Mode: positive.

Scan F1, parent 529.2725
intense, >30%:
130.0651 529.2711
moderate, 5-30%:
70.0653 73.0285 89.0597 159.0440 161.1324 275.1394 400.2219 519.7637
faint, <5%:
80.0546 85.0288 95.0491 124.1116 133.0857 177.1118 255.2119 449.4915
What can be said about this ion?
By mass alone: 161.1324 C12H17+, 130.0651 C9H8N+, 124.1116 C8H14N+, 95.0491 C6H7O+, 89.0597 C4H9O2+, 85.0288 C4H5O2+, 73.0285 C3H5O2+, 70.0653 C4H8N+. Commonly read as 130.0651 (indole methylene), 89.0597 (polyethylene glycol unit), 70.0653 (proline immonium), though other structures fit. Observed at 139 s.

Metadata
The study covers: Homo sapiens, Solanum lycopersicum
Instrument: Q Exactive
Study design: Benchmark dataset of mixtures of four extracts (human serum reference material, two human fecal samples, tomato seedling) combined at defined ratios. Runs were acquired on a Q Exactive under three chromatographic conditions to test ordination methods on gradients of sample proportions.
This injection: method: C18-RTshift chromatography, positive mode, Q Exactive; group: mixture percent fecal 1_fecal 2_tomato_serum: 25_0_75_0; extract: 70/30 methanol/water, SPE; material: mixture of extracts
Dataset: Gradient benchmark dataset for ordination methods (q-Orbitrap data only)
Tags: non-targeted LC-MS/MS, metabolomics, Benchmarking dataset, Gradient benchmarking dataset
